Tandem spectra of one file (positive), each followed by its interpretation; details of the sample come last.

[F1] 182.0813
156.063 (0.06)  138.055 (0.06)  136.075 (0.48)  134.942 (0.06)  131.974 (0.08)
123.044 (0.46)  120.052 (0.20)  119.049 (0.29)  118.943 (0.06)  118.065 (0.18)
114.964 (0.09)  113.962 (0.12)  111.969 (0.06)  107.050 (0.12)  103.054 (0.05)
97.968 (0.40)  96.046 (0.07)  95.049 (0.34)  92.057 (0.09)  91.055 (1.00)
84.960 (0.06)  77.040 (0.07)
[M+H]+ of C9H11NO3, probably Tyrosine, NC(Cc1ccc(O)cc1)C(=O)O. Class: Carboxylic acids and derivatives. This scan alone may not settle the call. RT 0.3 min.
Candidates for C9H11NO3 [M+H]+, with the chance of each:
- 0.83 Tyrosine, NC(Cc1ccc(O)cc1)C(=O)O
- 0.17 something else
Fragment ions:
- 77.040 C6H5+ phenyl
- 91.055 C7H7+ benzyl/tropylium
- 95.049 C6H7O+
- 103.054 C8H7+
- 107.050 C7H7O+ hydroxybenzyl
- 118.065 C8H8N+
- 119.049 C8H7O+
- 123.044 C7H7O2+
- 138.055 C7H8NO2+

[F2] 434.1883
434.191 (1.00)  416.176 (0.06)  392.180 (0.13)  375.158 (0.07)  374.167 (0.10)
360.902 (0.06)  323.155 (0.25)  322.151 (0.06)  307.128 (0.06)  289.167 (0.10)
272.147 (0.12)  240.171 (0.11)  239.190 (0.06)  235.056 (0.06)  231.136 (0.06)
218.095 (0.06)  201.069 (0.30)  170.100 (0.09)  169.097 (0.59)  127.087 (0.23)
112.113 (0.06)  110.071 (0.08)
Ion formula probably C17H32N5O4S2+. RT 0.4 min.
Fragment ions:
- 110.071 C5H8N3+
- 112.113 C7H14N+
- 127.087 C6H11N2O+
- 169.097 C8H13N2O2+
- 240.171 C12H22N3O2+
- 272.147 C11H20N4O4+•
- 322.151 C14H28NO3S2+
- 323.155 C15H23N4O2S+
- 374.167 C15H28N5O2S2+
- 392.180 C15H30N5O3S2+
- 434.191 precursor

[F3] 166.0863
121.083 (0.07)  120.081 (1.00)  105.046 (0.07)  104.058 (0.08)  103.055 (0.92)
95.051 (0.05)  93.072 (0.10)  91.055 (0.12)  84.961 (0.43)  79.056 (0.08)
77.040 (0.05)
[M+H]+ of C9H11NO2, probably Phenylalanine, NC(Cc1ccccc1)C(=O)O. Class: Carboxylic acids and derivatives. This scan alone may not settle the call. RT 0.5 min.
Candidates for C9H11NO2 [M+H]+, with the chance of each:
- 0.85 Phenylalanine, NC(Cc1ccccc1)C(=O)O
- 0.15 something else
Fragment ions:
- 91.055 C7H7+ benzyl/tropylium
- 103.055 C8H7+
- 120.081 C8H10N+ phenylalanine immonium

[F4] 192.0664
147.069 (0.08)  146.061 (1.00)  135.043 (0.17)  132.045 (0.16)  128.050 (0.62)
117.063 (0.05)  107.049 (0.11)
[M+H]+ of C10H9NO3, probably (2-oxo-2,3-dihydro-1H-indol-3-yl)acetic acid, O=C(O)CC1C(O)=Nc2ccccc21. Class: Indoles and derivatives. RT 2.6 min.
Candidates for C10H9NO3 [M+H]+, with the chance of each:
- 0.86 (2-oxo-2,3-dihydro-1H-indol-3-yl)acetic acid, O=C(O)CC1C(O)=Nc2ccccc21
- 0.14 something else
Fragment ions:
- 107.049 C7H7O+
- 128.050 C9H6N+
- 132.045 C8H6NO+
- 146.061 C9H8NO+

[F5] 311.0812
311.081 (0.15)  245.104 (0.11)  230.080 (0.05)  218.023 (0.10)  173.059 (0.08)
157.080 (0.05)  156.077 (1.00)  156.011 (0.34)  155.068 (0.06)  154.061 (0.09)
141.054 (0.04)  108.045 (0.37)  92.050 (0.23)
[M+H]+ of C12H14N4O4S, probably Sulfadimethoxine, COc1cc(NS(=O)(=O)c2ccc(N)cc2)nc(OC)n1. Class: Benzene and substituted derivatives. RT 3.9 min.
Candidates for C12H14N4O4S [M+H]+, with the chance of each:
- 0.79 Sulfadimethoxine, COc1cc(NS(=O)(=O)c2ccc(N)cc2)nc(OC)n1
- 0.09 sulphamoprine, COc1cc(OC)nc(NS(=O)(=O)c2ccc(N)cc2)n1
- 0.05 Sulfadoxine, COc1ncnc(NS(=O)(=O)c2ccc(N)cc2)c1OC
- 0.07 something else
Fragment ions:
- 92.050 C6H6N+
- 108.045 C6H6NO+
- 154.061 C6H8N3O2+
- 156.011 C6H6NO2S+
- 156.077 C6H10N3O2+
- 218.023 C6H8N3O4S+
- 245.104 C12H13N4O2+
- 311.081 precursor

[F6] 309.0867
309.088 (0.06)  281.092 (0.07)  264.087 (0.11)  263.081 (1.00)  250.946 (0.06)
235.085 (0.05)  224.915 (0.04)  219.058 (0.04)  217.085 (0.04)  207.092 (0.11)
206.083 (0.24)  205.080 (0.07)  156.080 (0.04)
Ion formula probably C17H13N2O4+. This spectrum alone may not be enough to confirm it. RT 4.1 min.
Candidates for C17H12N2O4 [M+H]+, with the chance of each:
- 0.31 Flazin, O=C(O)c1cc2c([nH]c3ccccc32)c(-c2ccc(CO)o2)n1
- 0.06 Chaetominedione, O=c1[nH]c(=O)c(-c2ccc(CO)o2)c2[nH]c3ccccc3cc1-2
- 0.03 O=C(O)CN1C(=O)c2ccccc2N2C(=O)c3ccccc3C12
- 0.60 something else
Fragment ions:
- 207.092 C14H11N2+
- 263.081 C16H11N2O2+
- 281.092 C16H13N2O3+
- 309.088 precursor

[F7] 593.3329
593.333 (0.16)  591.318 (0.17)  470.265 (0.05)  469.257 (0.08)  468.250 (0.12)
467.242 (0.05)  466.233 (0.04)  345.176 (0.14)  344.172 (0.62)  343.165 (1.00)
C33H45N4O6+; most likely C33H44N4O6 as [M+H]+. No structure assigned. Class: Tetrapyrroles and derivatives. RT 4.1 min.
Candidates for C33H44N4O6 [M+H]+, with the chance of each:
- 0.12 CCC1=C(C)C(=O)NC1CC1=NC(=Cc2[nH]c(CC3NC(=O)C(CC)C3C)c(C)c2CCC(=O)O)C(CCC(=O)O)=C1C (in silico)
- 0.04 CCC=C(C)C(Cc1[nH]c(C=C2N=C(CC3NC(=O)C(C)=C3CC)C(C)=C2CCC(=O)O)c(CCC(=O)O)c1C)NC=O
- 0.84 something else
Fragment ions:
- 343.165 C19H23N2O4+
- 344.172 C14H24N4O6+•
- 466.233 C26H32N3O5+
- 468.250 C26H34N3O5+
- 470.265 C26H36N3O5+
- 593.333 precursor

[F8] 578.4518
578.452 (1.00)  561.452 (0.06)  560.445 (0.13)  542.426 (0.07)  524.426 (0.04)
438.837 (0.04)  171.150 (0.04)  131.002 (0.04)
Ion formula probably C33H60N3O5+. RT 4.4 min.
Candidates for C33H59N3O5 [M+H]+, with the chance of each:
- 0.38 CC(=O)NCCCCNCCCNC(=O)CCC(C)C1CCC2C3C(O)C(O)C4CC(O)CCC4(C)C3CCC12C
- 0.62 something else
Fragment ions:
- 171.150 C9H19N2O+
- 560.445 C33H58N3O4+
- 561.452 C33H59N3O4+•
- 578.452 precursor

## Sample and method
Organism: Mus musculus
Mass spectrometer: maXis
Sample metadata: treatment: control virus (no DREADD) with C21; genotype: TH-Cre; time: before C21; material: feces
